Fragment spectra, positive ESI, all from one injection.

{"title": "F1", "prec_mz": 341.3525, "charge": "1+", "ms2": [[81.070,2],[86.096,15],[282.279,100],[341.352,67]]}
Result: Likely formula C21H44N2O ([M+H]+, ion C21H45N2O+). Class: Fatty Acyls. It comes off at 4.5 min.
Structure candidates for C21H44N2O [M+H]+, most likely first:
- N-[2-[ethyl(methyl)amino]ethyl]hexadecanamide, CCCCCCCCCCCCCCCC(=O)NCCN(C)CC 0.24
- not listed 0.76

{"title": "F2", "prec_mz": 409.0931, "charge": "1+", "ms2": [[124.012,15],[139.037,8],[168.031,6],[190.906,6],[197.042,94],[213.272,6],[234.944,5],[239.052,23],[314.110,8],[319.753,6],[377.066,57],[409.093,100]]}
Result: Mass differences fit CH4O to 377.066. It comes off at 4.0 min.

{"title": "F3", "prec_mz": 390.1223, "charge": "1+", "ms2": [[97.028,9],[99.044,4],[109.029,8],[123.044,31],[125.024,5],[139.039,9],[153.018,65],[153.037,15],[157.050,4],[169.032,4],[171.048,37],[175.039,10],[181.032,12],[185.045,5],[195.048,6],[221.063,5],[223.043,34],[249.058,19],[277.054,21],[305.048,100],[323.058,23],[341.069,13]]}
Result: Formula candidates: C16H24NO8S+ (100% of fragment height). Assuming C16H24NO8S+: fragments: 305.048 C15H13O5S+, 171.048 C8H11O2S+, 153.018 C7H5O4+. It comes off at 3.5 min.

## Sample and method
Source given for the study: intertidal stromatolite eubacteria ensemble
MS platform: Q Exactive
Preparation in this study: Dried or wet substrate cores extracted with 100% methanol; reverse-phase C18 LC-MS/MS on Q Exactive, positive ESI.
Core depth: middle
Method: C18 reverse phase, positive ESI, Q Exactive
Material: stromatolite substrate core
Setting: Inflow of pool
Time: day 2
Extract: methanol (100%)
Study: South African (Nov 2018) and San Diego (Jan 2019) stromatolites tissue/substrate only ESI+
